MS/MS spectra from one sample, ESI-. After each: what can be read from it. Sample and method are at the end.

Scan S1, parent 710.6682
<peak mz="58.9745" i="24"/>|<peak mz="61.0097" i="40"/>|<peak mz="61.0127" i="26"/>|<peak mz="302.2351" i="100"/> [C16H32NO4-]|<peak mz="337.3485" i="26"/> [C23H45O-]|<peak mz="338.7129" i="25"/>
Interpretation: Best ion formula, uncertain: C44H88NO5-. This scan alone may not settle the call. Retention time: 777 s.

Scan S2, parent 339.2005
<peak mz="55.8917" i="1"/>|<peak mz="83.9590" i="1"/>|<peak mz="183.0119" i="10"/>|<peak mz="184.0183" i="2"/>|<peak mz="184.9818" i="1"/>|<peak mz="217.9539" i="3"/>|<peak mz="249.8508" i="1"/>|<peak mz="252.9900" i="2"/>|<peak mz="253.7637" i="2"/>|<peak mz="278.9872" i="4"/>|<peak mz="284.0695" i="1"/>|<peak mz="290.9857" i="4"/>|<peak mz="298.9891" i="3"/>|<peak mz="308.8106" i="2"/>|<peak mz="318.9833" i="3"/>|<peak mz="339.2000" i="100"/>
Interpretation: Likely formula C19H32O3S ([M-H]-, ion C19H31O3S-). Retention time: 773 s.

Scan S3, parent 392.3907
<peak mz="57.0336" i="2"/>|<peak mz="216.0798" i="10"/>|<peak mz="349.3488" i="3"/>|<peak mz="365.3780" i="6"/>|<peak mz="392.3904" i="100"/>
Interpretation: Best ion formula, uncertain: C26H50NO-. Possibly formed in the source. Retention time: 775 s.

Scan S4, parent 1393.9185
<peak mz="152.9947" i="40"/>|<peak mz="205.0308" i="14"/>|<peak mz="225.1860" i="27"/> [C14H25O2-]|<peak mz="279.2343" i="100"/> [C18H31O2-]|<peak mz="415.2219" i="23"/>|<peak mz="708.6722" i="18"/>|<peak mz="754.4180" i="17"/>
Interpretation: A weak lead: CL 68:7, C77H136O17P2, [M-H]-. This scan alone may not settle the call. Retention time: 776 s.

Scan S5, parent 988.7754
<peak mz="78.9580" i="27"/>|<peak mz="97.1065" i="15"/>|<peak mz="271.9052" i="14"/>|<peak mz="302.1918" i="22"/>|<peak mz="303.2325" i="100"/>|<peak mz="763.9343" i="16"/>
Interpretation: Best ion formula, uncertain: C59H107NO8P-. This scan alone may not settle the call. Retention time: 779 s.

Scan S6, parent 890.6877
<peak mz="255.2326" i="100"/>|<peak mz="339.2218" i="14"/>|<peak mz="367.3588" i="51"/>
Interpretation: Best ion formula, uncertain: C49H97NO10P-. Retention time: 765 s.

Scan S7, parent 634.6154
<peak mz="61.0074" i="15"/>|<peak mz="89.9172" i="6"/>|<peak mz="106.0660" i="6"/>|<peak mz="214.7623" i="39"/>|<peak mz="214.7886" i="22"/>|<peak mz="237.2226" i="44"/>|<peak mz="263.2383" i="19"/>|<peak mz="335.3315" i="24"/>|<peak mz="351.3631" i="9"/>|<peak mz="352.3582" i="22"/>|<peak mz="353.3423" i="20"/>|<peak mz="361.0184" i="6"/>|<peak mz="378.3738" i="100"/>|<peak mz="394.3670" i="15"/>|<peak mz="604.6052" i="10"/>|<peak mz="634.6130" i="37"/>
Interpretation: Ion formula C41H80NO3-; adduct and structure open. Retention time: 754 s.

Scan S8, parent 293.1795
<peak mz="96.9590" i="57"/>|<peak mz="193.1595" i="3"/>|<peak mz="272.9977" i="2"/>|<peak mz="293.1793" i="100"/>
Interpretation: Likely formula C14H30O4S ([M-H]-, ion C14H29O4S-). Retention time: 760 s.

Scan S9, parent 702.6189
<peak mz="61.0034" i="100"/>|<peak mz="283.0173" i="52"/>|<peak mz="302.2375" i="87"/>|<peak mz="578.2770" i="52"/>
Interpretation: Best ion formula, uncertain: C42H85ClNO4-. Another ion of the same compound would help confirm this. Much of the strong signal is not assigned to this ion. Retention time: 757 s.

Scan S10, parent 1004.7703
<peak mz="201.8564" i="17"/>|<peak mz="283.2646" i="57"/> [C18H35O2-]|<peak mz="303.2340" i="100"/> [C20H31O2-]|<peak mz="673.8560" i="19"/>|<peak mz="859.1219" i="21"/>
Interpretation: Best ion formula, uncertain: C59H107NO9P-. Retention time: 764 s.
Ranked candidates for C59H108NO9P [M-H]-: CCCCCC=CCC=CCC=CCC=CCCCC(=O)OC(COC(=O)CCCCCCCCCCCCCCCCC)COP(=O)(O)OCCNC(=O)CCCCCCCCCCCCCCC, p=0.12; CCC=CCC=CCC=CCC=CCCCCCCC(=O)OC(COC(=O)CCCCCCCCCCCCCCCCC)COP(=O)(O)OCCNC(=O)CCCCCCCCCCCCCCC, p=0.06; CCC=CCC=CCC=CCC=CCCCCCCC(=O)OCC(COP(=O)(O)OCCNC(=O)CCCCCCC)OC(=O)CCCCCCCCCCCCCCCCCCCCCCCCC, p=0.03; CCC=CCC=CCC=CCC=CCCCCCCC(=O)OCC(COP(=O)(O)OCCNC(=O)CCCCCCCCCCC)OC(=O)CCCCCCCCCCCCCCCCCCCCC, p=0.03; not listed, p=0.76

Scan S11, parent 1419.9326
<peak mz="150.0780" i="11"/>|<peak mz="152.9949" i="52"/>|<peak mz="162.1434" i="11"/>|<peak mz="253.2166" i="52"/>|<peak mz="277.2172" i="46"/> [C18H29O2-]|<peak mz="279.2329" i="100"/> [C18H31O2-]|<peak mz="282.2932" i="11"/>|<peak mz="415.2282" i="14"/>|<peak mz="663.8931" i="13"/>|<peak mz="817.5944" i="14"/>|<peak mz="1242.4658" i="11"/>
Interpretation: Best ion formula, uncertain: C79H137O17P2-. The call may need more than this one scan. Retention time: 778 s.

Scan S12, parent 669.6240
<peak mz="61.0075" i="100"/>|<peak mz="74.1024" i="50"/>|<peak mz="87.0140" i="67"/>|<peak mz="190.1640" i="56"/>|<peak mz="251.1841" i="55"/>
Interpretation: Best ion formula, uncertain: C41H82NO5-. The selected precursor is its M+1 isotope peak. Retention time: 758 s.

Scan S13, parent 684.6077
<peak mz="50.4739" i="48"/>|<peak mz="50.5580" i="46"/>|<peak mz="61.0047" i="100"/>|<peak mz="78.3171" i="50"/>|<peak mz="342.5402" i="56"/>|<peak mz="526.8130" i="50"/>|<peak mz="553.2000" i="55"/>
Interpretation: Ion formula C42H83ClNO3-; adduct and structure open. Another ion of the same compound would help confirm this. Much of the strong signal is not assigned to this ion. Retention time: 769 s.

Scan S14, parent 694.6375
<peak mz="50.9736" i="35"/>|<peak mz="68.8794" i="44"/>|<peak mz="191.0026" i="41"/>|<peak mz="228.8932" i="37"/>|<peak mz="302.1996" i="42"/> [C15H28NO5-]|<peak mz="392.3914" i="100"/> [C26H50NO-]|<peak mz="648.6325" i="45"/> [C42H82NO3- loss of CH2O2]
Interpretation: Best ion formula, uncertain: C43H84NO5-. Retention time: 773 s.

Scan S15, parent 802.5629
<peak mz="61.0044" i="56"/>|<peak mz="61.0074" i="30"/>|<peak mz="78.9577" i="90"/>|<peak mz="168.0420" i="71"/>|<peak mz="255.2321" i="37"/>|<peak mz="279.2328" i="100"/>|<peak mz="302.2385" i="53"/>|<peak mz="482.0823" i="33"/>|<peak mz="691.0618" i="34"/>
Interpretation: Best ion formula, uncertain: C43H81NO10P-. This scan alone may not settle the call. Retention time: 761 s.

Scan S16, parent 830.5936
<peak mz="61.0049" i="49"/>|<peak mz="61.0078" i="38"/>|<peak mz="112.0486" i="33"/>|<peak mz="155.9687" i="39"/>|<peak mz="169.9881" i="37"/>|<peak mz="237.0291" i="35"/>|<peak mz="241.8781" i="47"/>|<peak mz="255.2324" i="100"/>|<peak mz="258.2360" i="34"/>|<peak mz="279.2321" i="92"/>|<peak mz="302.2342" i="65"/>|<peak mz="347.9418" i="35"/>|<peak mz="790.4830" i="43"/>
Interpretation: Best ion formula, uncertain: C45H85NO10P-. Retention time: 768 s.

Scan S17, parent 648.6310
<peak mz="61.0064" i="7"/>|<peak mz="61.0094" i="10"/>|<peak mz="76.1088" i="5"/>|<peak mz="189.0728" i="6"/>|<peak mz="237.2221" i="29"/>|<peak mz="244.9658" i="5"/>|<peak mz="263.2395" i="18"/> [C18H31O-]|<peak mz="302.2394" i="10"/>|<peak mz="319.9394" i="6"/>|<peak mz="349.3480" i="34"/> [C24H45O-]|<peak mz="366.3734" i="12"/>|<peak mz="367.3590" i="10"/> [C24H47O2-]|<peak mz="392.3906" i="100"/> [C26H50NO-]|<peak mz="408.3832" i="12"/>|<peak mz="618.6263" i="7"/>|<peak mz="648.6336" i="26"/> [C42H82NO3- precursor]
Interpretation: Likely the lipid Cer 42:1;O2 (C42H83NO3, [M-H]-). This scan alone may not settle the call. Retention time: 779 s.

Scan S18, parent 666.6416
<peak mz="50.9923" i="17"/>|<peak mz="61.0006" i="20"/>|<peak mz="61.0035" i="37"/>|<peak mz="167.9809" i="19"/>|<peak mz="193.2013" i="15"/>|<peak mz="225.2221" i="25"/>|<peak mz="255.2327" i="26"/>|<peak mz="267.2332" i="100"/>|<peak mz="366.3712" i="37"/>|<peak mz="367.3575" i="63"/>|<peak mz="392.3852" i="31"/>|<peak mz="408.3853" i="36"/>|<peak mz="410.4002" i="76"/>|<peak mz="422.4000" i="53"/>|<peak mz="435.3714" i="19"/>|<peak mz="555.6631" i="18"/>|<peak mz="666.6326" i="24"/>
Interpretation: Best ion formula, uncertain: C42H84NO4-. Another ion of the same compound would help confirm this. The spectrum may be mixed. Retention time: 756 s.

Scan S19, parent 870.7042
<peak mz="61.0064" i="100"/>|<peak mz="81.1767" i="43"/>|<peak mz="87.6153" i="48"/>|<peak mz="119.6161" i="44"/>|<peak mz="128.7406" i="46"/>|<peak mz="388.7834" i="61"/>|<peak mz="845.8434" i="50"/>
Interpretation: Best ion formula, uncertain: C50H96NO10-. Much of the strong signal is not assigned to this ion. Retention time: 764 s.

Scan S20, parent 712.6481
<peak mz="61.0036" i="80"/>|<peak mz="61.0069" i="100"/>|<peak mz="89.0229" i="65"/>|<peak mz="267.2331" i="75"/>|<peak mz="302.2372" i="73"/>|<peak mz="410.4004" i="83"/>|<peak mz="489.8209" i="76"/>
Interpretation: Best ion formula, uncertain: C43H86NO6-. Another ion of the same compound would help confirm this. Much of the strong signal is not assigned to this ion. Retention time: 757 s.

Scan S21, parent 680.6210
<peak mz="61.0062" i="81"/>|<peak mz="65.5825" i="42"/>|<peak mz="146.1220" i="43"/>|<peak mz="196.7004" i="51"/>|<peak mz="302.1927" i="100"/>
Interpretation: Best ion formula, uncertain: C42H82NO5-. Much of the strong signal is not assigned to this ion. Retention time: 764 s.

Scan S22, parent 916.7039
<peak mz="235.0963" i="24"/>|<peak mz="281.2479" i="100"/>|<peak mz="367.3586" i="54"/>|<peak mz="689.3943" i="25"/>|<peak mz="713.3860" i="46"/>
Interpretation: Best ion formula, uncertain: C51H99NO10P-. Retention time: 767 s.

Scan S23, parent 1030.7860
<peak mz="78.9579" i="29"/>|<peak mz="94.0596" i="19"/>|<peak mz="99.9479" i="18"/>|<peak mz="112.0549" i="19"/>|<peak mz="283.2647" i="68"/> [C18H35O2-]|<peak mz="303.2333" i="100"/> [C20H31O2-]|<peak mz="521.8240" i="21"/>|<peak mz="705.6851" i="28"/>
Interpretation: Best ion formula, uncertain: C61H109NO9P-. This scan alone may not settle the call. Retention time: 765 s.
Ranked candidates for C61H110NO9P [M-H]-: CCC=CCC=CCC=CCC=CCCCCCCC(=O)OC(COC(=O)CCCCCCCCCCCCCCCCC)COP(=O)(O)OCCNC(=O)CCCCCCCCCC=CCCCCCC, p=0.07; CCC=CCC=CCC=CCC=CCCCCCCC(=O)OC(COC(=O)CCCCCCCCCCCCCCCCC)COP(=O)(O)OCCNC(=O)CCCCCCCC=CCCCCCCCC, p=0.04; CCCCCC=CCC=CCC=CCC=CCCCC(=O)OC(COC(=O)CCCCCCCCCCCCCCCCC)COP(=O)(O)OCCNC(=O)CCCCCCCC=CCCCCCCCC, p=0.04; CCC=CCC=CCC=CCC=CCCCCCCC(=O)OCC(COP(=O)(O)OCCNC(=O)CCCCCCCCCCC)OC(=O)CCCCCCCCCCCCCC=CCCCCCCCC, p=0.03; CCC=CCC=CCC=CCC=CCCCCCCC(=O)OCC(COP(=O)(O)OCCNC(=O)CCCCCCCCC)OC(=O)CCCCCCCCCCCCCCCC=CCCCCCCCC, p=0.03; not listed, p=0.79

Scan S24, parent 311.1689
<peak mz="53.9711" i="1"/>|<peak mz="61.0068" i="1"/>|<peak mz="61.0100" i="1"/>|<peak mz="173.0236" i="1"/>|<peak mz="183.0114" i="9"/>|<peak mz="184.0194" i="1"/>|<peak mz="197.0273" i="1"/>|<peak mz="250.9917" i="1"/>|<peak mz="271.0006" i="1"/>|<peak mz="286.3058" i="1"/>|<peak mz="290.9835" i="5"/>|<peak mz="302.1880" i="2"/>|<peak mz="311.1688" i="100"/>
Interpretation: Likely formula C17H28O3S ([M-H]-, ion C17H27O3S-). Retention time: 760 s.

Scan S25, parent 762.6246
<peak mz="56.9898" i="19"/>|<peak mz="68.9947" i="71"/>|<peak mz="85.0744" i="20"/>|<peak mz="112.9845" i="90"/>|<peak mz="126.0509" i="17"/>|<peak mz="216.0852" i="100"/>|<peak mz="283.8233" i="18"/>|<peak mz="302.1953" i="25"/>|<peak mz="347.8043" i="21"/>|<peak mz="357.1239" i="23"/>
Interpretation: Best ion formula, uncertain: C44H85NNaO7-. Another ion of the same compound would help confirm this. Retention time: 775 s.

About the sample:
Species: Mus musculus
Mass spectrometer: Thermo Q Exactive HF-X Orbitrap
Material: liver
Genotype: p53 K316P mutant
Strain: C57BL/6J
Method: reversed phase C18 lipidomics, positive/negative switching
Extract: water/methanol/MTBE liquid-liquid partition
Sample metadata: experimental factor(s): p53 K316P m/m
Study: p53 K316P mutation results in increased liver triglyceride levels and increased rates of de novo lipogenesis.
Repository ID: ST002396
